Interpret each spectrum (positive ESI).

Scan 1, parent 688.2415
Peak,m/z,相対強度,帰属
1,131.049,38,
2,137.060,173,C8H9O2+
3,147.044,28,
4,151.039,476,C8H7O3+
5,163.075,44,C10H11O2+
6,165.054,28,
7,167.070,70,C9H11O3+
8,175.075,25,
9,179.070,47,C10H11O3+
10,181.049,124,C9H9O4+
11,191.070,1000,C11H11O3+
12,193.032,111,C10H9O2S+
13,203.070,38,
14,205.085,26,
15,209.080,51,C11H13O4+
16,223.096,23,
17,233.081,44,C13H13O4+
18,235.096,49,C13H15O4+
19,263.091,117,C14H15O5+
20,295.096,23,
21,325.107,21,
22,327.122,43,C19H19O5+
23,329.137,25,
24,351.123,22,
25,355.117,134,C20H19O6+
26,369.132,42,C21H21O6+
27,387.143,349,
28,517.186,45,C30H29O8+ loss of C4H13NO4S
Annotation: Best ion formula, uncertain: C34H42NO12S+. (p = 0.53). Retention time: 5.0 min.

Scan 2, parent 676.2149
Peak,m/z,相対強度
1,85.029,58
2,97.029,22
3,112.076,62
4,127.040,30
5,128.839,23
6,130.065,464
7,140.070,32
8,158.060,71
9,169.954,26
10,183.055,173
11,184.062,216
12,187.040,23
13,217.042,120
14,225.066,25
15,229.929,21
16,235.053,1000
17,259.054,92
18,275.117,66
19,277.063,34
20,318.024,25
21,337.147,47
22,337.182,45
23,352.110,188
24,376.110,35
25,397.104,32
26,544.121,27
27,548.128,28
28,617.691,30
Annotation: Neutral losses: C12H20O10 to 352.110. Fragments with one fitting formula: 130.065 C9H8N+, 112.076 C6H10NO+, 85.029 C4H5O2+. Often a marker: 130.065 (indole methylene); isomers are possible. Retention time: 5.0 min.

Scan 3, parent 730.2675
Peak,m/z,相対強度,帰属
1,54.001,34,
2,56.985,35,
3,114.885,34,
4,120.147,34,
5,134.050,40,
6,141.056,36,
7,324.106,53,
8,337.133,56,
9,337.167,76,C21H23NO3+•
10,356.916,40,
11,490.167,368,C22H29NNaO10+
12,499.786,45,
13,504.182,379,C23H31NNaO10+
14,730.267,1000,C34H45NNaO15+ (precursor)
Annotation: Best ion formula, uncertain: C34H45NNaO15+. (p = 0.58). Retention time: 4.6 min.

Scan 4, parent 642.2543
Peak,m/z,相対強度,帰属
1,70.066,242,C4H8N+
2,109.029,41,C6H5O2+
3,112.076,1000,C6H10NO+
4,137.060,60,C8H9O2+
5,140.070,776,C7H10NO2+
6,158.081,148,C7H12NO3+
7,161.060,20,
8,175.075,21,
9,251.106,23,
10,266.102,54,C13H16NO5+
11,279.101,42,C18H15O3+
12,284.112,78,C13H18NO6+
13,302.123,21,
14,311.127,95,C19H19O4+
Annotation: Best ion formula, uncertain: C33H40NO12+. (p = 0.51). Retention time: 4.8 min.

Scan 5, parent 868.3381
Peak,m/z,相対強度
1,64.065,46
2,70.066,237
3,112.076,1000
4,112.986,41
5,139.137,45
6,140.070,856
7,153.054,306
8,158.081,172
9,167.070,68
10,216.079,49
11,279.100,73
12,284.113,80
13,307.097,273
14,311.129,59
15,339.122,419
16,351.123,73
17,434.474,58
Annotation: Fragments with one fitting formula: 158.081 C7H12NO3+, 153.054 C8H9O3+, 140.070 C7H10NO2+, 112.076 C6H10NO+, 70.066 C4H8N+. Often a marker: 70.066 (proline immonium); isomers are possible. Retention time: 5.0 min.

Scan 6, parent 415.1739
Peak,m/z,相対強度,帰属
1,77.953,53,
2,112.010,47,
3,129.069,95,C10H9+
4,137.060,65,C8H9O2+
5,142.860,48,
6,161.059,155,C10H9O2+
7,167.070,132,C9H11O3+
8,187.075,263,C12H11O2+
9,219.997,44,
10,234.065,45,
11,238.813,44,
12,249.091,100,C17H13O2+ loss of C6H14O5
13,253.142,86,
14,277.087,103,
15,281.117,284,C18H17O3+ loss of C5H10O4
16,309.112,443,C19H17O4+ loss of C4H10O3
17,315.141,93,
18,326.114,1000,C19H18O5+•
19,339.124,109,C20H19O5+ loss of C3H8O2
20,340.130,540,C20H20O5+•
21,341.138,586,C20H21O5+ loss of C3H6O2
Annotation: Ion C23H27O7+, likely [M+H]+ of C23H26O7; structure open. (p = 0.78). Retention time: 4.5 min.

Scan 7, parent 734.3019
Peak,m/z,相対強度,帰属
1,68.990,54,
2,149.060,248,C9H9O2+
3,153.054,1000,C8H9O3+
4,167.071,126,C9H11O3+
5,175.074,142,C11H11O2+
6,177.055,158,C10H9O3+
7,191.070,134,C11H11O3+
8,203.808,69,
9,209.081,285,C11H13O4+
10,247.097,136,C14H15O4+
11,285.112,69,C17H17O4+
12,325.107,819,C19H17O5+
13,339.124,298,C20H19O5+
14,341.137,112,C20H21O5+
15,357.133,993,C20H21O6+
16,369.134,103,C21H21O6+
17,459.175,75,
Annotation: Ion C36H48NO15+, likely [M+NH4]+ of C36H44O15; structure open. This scan alone may not settle the call. (p = 0.89). Retention time: 4.7 min.

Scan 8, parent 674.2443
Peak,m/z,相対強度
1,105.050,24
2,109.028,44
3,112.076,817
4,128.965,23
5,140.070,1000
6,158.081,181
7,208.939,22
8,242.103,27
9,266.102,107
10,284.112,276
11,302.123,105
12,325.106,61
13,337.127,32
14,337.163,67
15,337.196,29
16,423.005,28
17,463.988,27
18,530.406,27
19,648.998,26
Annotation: Ranked ion formulas (unconfirmed): C33H40NO14+ (score 0.61, explains 84%). If C33H40NO14+: assigned ions: 337.163 C18H25O6+, 325.106 C19H17O5+, 302.123 C13H20NO7+, 284.112 C13H18NO6+, 266.102 C13H16NO5+, 158.081 C7H12NO3+, 109.028 C6H5O2+. Retention time: 5.0 min.

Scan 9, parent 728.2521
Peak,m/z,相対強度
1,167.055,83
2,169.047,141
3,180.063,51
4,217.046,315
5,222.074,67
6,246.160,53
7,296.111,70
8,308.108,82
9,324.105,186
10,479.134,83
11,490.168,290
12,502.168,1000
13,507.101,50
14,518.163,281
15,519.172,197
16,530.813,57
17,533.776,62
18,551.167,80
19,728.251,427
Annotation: Ranked ion formulas (unconfirmed): C34H43NNaO15+ (score 0.44, explains 93%). Retention time: 4.9 min.

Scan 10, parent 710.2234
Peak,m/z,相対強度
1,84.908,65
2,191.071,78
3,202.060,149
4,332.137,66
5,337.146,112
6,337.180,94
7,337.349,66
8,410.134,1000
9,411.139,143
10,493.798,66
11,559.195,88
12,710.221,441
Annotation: Ranked ion formulas (unconfirmed): C34H41NNaO12S+ (score 0.29, explains 81%); C31H42N3O12P2+ (score 0.13, explains 81%). Retention time: 5.0 min.

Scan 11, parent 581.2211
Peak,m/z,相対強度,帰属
1,76.007,33,
2,97.028,46,C5H5O2+
3,130.862,37,
4,147.116,42,C11H15+
5,165.127,73,C11H17O+
6,209.081,52,C11H13O4+
7,223.061,61,C11H11O5+
8,239.163,53,C14H23O3+
9,248.039,40,
10,272.713,42,
11,333.085,141,
12,337.112,54,C13H21O10+
13,337.146,80,C12H26NaO9+
14,337.197,38,C17H30NaO5+
15,337.250,41,
16,413.177,161,C18H30NaO9+ loss of C8H8O4
17,581.220,1000,C26H38NaO13+ (precursor)
Annotation: Best ion formula, uncertain: C26H38NaO13+. (p = 0.77). Retention time: 4.5 min.

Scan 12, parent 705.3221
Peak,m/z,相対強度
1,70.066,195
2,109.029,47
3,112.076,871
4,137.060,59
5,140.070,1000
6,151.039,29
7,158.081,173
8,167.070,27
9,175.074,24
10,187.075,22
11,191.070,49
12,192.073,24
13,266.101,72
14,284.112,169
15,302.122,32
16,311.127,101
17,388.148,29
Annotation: Fragments with one fitting formula: 158.081 C7H12NO3+, 140.070 C7H10NO2+, 112.076 C6H10NO+, 70.066 C4H8N+. Often a marker: 70.066 (proline immonium); isomers are possible. Ranked ion formulas (unconfirmed): C35H49N2O13+ (score 0.09, explains 98%). Retention time: 4.8 min.

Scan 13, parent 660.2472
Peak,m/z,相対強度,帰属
1,91.885,49,
2,93.019,44,C2H5O4+
3,112.076,111,
4,140.070,82,
5,189.091,132,C12H13O2+
6,193.032,94,
7,219.101,1000,C13H15O3+
8,337.113,115,C13H21O10+
9,337.147,101,C14H25O9+
10,629.288,53,
Annotation: Ion C29H42NO16+, likely [M+NH4]+ of C29H38O16; structure open. This scan alone may not settle the call. (p = 0.77). Retention time: 4.7 min.
Possible structures for C29H38O16 [M+NH4]+ (probability): COc1cc(CCOC2OC(COC3OCC(O)(COC(=O)c4cc(OC)c(O)c(OC)c4)C3O)C(O)C(O)C2O)ccc1O (in silico) (0.14); none of these (0.86)

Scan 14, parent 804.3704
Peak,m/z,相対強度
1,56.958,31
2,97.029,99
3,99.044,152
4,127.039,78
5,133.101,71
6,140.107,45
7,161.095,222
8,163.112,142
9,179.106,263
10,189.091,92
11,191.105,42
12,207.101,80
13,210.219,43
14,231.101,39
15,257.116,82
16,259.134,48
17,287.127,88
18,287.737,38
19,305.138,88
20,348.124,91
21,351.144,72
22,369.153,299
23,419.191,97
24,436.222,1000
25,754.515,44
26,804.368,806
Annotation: Fragments with one fitting formula: 163.112 C11H15O+, 133.101 C10H13+, 127.039 C6H7O3+, 99.044 C5H7O2+, 97.029 C5H5O2+. Retention time: 4.7 min.

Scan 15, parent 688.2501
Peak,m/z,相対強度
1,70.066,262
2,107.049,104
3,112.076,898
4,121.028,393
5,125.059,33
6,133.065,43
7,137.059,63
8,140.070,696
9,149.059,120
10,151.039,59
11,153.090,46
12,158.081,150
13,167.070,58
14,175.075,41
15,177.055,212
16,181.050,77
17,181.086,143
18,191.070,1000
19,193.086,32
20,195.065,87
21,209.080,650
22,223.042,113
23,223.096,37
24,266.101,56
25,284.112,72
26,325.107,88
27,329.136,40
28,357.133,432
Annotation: Fragments with one fitting formula: 158.081 C7H12NO3+, 140.070 C7H10NO2+, 112.076 C6H10NO+, 107.049 C7H7O+, 70.066 C4H8N+. Often a marker: 70.066 (proline immonium); isomers are possible. Retention time: 4.9 min.

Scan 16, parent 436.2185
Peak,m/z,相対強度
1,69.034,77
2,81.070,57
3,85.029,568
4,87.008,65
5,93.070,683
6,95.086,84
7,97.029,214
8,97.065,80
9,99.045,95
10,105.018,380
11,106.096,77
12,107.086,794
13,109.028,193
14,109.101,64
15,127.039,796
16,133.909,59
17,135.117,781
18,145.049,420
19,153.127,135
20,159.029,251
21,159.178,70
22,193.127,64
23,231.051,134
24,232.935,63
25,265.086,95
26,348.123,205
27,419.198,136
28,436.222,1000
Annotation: Fragments with one fitting formula: 135.117 C10H15+, 127.039 C6H7O3+, 109.101 C8H13+, 109.028 C6H5O2+, 107.086 C8H11+, 106.096 C3H12N3O+, 105.018 C3H5O4+, 99.045 C5H7O2+, 97.065 C6H9O+, 97.029 C5H5O2+, 95.086 C7H11+, 93.070 C7H9+, 87.008 C3H3O3+, 85.029 C4H5O2+, 81.070 C6H9+, 69.034 C4H5O+. Retention time: 4.7 min.

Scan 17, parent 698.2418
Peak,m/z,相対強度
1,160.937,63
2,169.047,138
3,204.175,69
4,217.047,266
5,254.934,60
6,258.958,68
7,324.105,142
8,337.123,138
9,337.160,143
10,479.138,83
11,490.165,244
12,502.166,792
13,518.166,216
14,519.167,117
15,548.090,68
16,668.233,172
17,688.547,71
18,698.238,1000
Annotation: Neutral losses: CH2O to 668.233. Ranked ion formulas (unconfirmed): C33H41NNaO14+ (score 0.26, explains 84%). Retention time: 4.8 min.

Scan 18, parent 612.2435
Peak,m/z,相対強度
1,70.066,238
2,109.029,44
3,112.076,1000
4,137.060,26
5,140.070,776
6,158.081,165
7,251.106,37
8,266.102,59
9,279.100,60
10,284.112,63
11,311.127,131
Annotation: Ranked ion formulas (unconfirmed): C32H38NO11+ (score 0.54, explains 100%). If C32H38NO11+: peaks explained: 311.127 C19H19O4+, 284.112 C13H18NO6+, 279.100 C18H15O3+, 266.102 C13H16NO5+, 158.081 C7H12NO3+, 109.029 C6H5O2+. Retention time: 4.8 min.

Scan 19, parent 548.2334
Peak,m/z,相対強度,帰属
1,81.034,38,
2,97.029,36,
3,97.102,72,C7H13+
4,108.045,40,
5,109.029,118,C6H5O2+
6,125.096,192,C8H13O+
7,127.039,168,C6H7O3+
8,153.091,21,
9,171.101,153,C9H15O3+
10,189.112,1000,C9H17O4+
11,213.113,27,
12,251.128,23,
13,261.112,22,
14,269.139,23,
15,279.122,103,C15H19O5+
16,297.132,348,C15H21O6+
17,310.717,20,
18,315.143,190,C15H23O7+
19,333.152,37,
20,337.138,40,
21,337.171,30,
Annotation: Ion C24H38NO13+, likely [M+NH4]+ of C24H34O13; structure open. This scan alone may not settle the call. (p = 0.80). Retention time: 5.0 min.

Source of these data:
Species: Capparis spinosa
Acquired on: Orbitrap Fusion
Run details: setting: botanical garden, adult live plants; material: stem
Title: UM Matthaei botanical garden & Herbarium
Keywords: Plant peptides
MassIVE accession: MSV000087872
